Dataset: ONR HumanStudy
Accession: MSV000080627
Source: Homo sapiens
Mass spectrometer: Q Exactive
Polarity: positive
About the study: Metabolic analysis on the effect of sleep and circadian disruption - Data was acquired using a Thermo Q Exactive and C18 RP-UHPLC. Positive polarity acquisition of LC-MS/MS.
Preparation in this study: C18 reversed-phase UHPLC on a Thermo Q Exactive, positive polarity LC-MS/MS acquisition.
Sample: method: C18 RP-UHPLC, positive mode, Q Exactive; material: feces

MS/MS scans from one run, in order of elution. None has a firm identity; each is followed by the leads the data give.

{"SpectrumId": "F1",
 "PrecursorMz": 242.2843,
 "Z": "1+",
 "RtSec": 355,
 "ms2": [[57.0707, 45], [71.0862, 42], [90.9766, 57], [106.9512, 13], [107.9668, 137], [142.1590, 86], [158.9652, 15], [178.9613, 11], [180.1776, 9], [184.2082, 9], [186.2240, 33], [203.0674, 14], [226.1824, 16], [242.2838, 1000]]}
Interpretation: Composition C16H36N+; not identified further.

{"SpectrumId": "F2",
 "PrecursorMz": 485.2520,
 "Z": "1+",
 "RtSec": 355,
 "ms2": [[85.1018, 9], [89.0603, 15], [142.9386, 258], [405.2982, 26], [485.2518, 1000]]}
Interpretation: Losses from the precursor: SO3 to 405.2982. Low-mass fragments fit 89.0603 C4H9O2+. No confident formula. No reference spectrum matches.

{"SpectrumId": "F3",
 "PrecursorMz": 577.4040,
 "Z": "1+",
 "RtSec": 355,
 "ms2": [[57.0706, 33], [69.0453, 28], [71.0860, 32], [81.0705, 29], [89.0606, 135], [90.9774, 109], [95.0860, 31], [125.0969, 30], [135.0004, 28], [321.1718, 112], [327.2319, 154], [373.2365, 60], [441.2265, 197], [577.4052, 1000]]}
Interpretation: C32H58NaO7+; most likely C32H58O7 as [M+Na]+. No structure assigned. A better scan would help confirm this. Estimated probability 0.74.
Peak assignments: 57.0706 C4H9+; 71.0860 C5H11+; 81.0705 C6H9+; 95.0860 C7H11+; 125.0969 C8H13O+; 327.2319 C20H32NaO2+; 373.2365 C21H34NaO4+; 577.4052 C32H58NaO7+ (precursor)
